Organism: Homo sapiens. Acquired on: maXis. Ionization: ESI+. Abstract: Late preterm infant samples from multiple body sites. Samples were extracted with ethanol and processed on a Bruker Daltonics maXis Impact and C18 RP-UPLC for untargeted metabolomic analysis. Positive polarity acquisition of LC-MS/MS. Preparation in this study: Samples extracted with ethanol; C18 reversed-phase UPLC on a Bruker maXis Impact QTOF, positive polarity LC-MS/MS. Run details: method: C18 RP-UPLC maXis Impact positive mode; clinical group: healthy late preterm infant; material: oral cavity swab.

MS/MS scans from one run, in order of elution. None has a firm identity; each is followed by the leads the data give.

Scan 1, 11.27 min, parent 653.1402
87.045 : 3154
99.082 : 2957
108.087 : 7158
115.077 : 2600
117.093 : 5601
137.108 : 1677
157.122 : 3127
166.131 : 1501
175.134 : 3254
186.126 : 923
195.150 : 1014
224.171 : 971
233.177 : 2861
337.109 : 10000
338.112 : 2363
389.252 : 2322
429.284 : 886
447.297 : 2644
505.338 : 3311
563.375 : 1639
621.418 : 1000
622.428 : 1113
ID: Small ions: 137.108 C8H13N2+, 87.045 C4H7O2+.

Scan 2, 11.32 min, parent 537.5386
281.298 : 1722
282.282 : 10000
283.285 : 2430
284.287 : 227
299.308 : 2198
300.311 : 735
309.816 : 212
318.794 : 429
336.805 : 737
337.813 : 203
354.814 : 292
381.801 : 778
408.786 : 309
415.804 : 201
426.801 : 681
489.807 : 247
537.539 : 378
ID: Tentatively N-[2-(hexadecanoylamino)ethyl]hexadecanamide, CCCCCCCCCCCCCCCC(=O)NCCNC(=O)CCCCCCCCCCCCCCC or a related isomer (C34H68N2O2, [M+H]+). Likely class: Fatty Acyls.
Peak assignments: 537.539 = C34H69N2O2+ precursor; 299.308 = C18H39N2O+; 282.282 = C18H36NO+; 281.298 = C18H37N2+
Ranked candidates for C34H68N2O2 [M+H]+: N-[2-(hexadecanoylamino)ethyl]hexadecanamide, CCCCCCCCCCCCCCCC(=O)NCCNC(=O)CCCCCCCCCCCCCCC (0.66); something else (0.34)

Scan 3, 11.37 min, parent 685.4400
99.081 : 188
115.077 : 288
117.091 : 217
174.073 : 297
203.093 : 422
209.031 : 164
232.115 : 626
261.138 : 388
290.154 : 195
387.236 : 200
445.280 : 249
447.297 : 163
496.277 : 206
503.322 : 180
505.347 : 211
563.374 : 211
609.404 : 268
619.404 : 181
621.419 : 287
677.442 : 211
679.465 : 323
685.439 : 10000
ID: Ion formula probably C42H63NaO4P+. Another ion of the same compound would help confirm this.

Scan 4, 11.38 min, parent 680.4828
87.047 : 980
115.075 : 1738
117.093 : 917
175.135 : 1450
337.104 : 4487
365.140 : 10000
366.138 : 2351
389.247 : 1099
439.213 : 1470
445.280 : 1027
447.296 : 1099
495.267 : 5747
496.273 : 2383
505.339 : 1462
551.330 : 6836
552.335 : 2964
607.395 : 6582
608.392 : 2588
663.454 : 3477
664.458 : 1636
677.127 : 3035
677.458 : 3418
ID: Ion formula probably C42H67NO4P+. Likely class: Organic phosphoric acids and derivatives. A better scan would help confirm this.
Peak assignments: 663.454 = C42H64O4P+; 608.392 = C37H55NO4P+; 607.395 = C38H56O4P+; 551.330 = C34H48O4P+; 495.267 = C30H40O4P+

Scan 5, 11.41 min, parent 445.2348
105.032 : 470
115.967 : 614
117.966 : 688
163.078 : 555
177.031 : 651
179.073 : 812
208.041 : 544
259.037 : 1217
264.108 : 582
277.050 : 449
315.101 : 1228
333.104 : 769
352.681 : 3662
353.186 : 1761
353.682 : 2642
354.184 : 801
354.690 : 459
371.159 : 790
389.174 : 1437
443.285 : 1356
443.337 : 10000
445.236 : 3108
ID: Ion formula probably C20H39NaO7P+. A better scan would help confirm this. Some main peaks are unassigned, so the spectrum may be mixed.

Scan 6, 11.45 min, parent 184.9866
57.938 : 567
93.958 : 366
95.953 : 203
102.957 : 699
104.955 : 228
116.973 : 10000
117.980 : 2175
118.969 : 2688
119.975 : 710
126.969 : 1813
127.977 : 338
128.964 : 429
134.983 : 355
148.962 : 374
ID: Likely inorganic or metal-containing ion.

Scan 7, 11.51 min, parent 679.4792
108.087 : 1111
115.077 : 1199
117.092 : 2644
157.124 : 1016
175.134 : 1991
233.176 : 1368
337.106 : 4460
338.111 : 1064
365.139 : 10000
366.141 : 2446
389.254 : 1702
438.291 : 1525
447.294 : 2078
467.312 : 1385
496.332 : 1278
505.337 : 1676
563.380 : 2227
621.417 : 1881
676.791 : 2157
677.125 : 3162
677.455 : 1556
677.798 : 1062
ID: Unassigned.

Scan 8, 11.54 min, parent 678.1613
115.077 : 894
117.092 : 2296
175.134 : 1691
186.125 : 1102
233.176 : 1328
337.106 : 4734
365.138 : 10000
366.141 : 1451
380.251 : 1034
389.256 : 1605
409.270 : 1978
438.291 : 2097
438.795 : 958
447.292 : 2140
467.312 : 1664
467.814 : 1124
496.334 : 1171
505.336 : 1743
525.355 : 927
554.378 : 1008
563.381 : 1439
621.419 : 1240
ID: Small ions: 115.077 C6H11O2+.

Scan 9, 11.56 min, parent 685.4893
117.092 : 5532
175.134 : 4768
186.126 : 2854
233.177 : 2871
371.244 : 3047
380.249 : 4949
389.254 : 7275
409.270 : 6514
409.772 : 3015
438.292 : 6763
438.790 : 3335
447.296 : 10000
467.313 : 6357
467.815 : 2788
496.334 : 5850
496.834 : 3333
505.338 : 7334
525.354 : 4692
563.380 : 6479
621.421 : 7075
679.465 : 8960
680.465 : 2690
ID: Unknown.

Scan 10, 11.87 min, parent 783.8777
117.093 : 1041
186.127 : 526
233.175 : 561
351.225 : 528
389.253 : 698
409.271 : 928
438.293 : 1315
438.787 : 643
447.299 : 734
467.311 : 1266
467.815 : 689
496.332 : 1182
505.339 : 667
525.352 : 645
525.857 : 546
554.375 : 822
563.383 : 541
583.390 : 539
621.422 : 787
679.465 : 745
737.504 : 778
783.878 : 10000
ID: Small ions: 117.093 C6H13O2+.

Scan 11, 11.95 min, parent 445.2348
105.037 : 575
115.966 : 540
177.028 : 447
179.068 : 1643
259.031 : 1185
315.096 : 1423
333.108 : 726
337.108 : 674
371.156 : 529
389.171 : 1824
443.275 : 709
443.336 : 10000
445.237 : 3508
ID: Ion formula probably C20H39NaO7P+. Some main peaks are unassigned, so the spectrum may be mixed.

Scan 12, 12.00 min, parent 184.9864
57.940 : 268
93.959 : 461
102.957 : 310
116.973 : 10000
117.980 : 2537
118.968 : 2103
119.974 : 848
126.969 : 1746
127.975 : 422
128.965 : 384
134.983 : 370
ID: Likely inorganic or metal-containing ion.

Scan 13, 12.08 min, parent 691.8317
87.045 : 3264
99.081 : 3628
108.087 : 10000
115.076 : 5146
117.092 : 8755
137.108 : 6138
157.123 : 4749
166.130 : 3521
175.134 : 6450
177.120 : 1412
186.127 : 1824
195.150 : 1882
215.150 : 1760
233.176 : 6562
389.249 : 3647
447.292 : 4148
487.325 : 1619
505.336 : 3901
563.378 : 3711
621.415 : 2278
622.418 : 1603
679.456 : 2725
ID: Small ions: 137.108 C8H13N2+, 87.045 C4H7O2+.

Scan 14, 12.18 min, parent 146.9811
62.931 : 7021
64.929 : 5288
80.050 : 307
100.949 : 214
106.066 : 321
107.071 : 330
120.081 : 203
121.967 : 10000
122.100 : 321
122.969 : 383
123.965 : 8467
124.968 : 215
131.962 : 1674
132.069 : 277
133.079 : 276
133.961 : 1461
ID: Likely inorganic or metal-containing ion.

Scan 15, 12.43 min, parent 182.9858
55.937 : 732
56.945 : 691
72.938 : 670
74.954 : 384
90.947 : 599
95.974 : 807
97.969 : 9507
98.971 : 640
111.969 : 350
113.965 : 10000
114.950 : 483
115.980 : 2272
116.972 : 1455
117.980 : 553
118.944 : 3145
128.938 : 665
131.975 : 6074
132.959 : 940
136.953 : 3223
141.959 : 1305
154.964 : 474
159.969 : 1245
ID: Likely inorganic or metal-containing ion.

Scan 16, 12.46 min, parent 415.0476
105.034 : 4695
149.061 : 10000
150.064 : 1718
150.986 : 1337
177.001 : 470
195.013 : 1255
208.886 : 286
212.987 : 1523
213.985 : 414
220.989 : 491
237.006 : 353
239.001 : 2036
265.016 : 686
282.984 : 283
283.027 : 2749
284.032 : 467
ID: Ranked ion formulas (unconfirmed): C14H16NaO13+, score 0.14; C18H16NaO8S+, score 0.09.

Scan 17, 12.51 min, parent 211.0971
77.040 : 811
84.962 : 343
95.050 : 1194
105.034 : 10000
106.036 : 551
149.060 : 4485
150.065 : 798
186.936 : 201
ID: [M+H]+ of C11H14O4, probably 2-(2-Hydroxyethoxy)ethyl benzoate, O=C(OCCOCCO)c1ccccc1. Likely class: Benzene and substituted derivatives.
Peak assignments: 149.060 = C9H9O2+ (piece *CCOC(=O)c1ccccc1); 105.034 = C7H5O+ benzoyl; 95.050 = C6H7O+; 77.040 = C6H5+ phenyl
Ranked candidates for C11H14O4 [M+H]+: 2-(2-Hydroxyethoxy)ethyl benzoate, O=C(OCCOCCO)c1ccccc1 (0.75); something else (0.25)

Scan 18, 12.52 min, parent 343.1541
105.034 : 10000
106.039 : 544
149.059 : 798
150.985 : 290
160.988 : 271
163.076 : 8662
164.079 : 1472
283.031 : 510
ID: Tentatively Di(propylene glycol) dibenzoate, CC(COCC(C)OC(=O)c1ccccc1)OC(=O)c1ccccc1 (C20H22O5, [M+H]+). Likely class: Benzene and substituted derivatives.
Peak assignments: 163.076 = C10H11O2+; 149.059 = C9H9O2+; 105.034 = C7H5O+
Ranked candidates for C20H22O5 [M+H]+: Di(propylene glycol) dibenzoate, CC(COCC(C)OC(=O)c1ccccc1)OC(=O)c1ccccc1 (0.60); 2-(2-benzoyloxypropoxy)propyl benzoate, CC(COC(=O)c1ccccc1)OCC(C)OC(=O)c1ccccc1 (0.11); 3-(3-benzoyloxypropoxy)propyl benzoate, O=C(OCCCOCCCOC(=O)c1ccccc1)c1ccccc1 (0.10); 2-(1-benzoyloxypropan-2-yloxy)propyl benzoate, CC(COC(=O)c1ccccc1)OC(C)COC(=O)c1ccccc1 (0.09); something else (0.10)
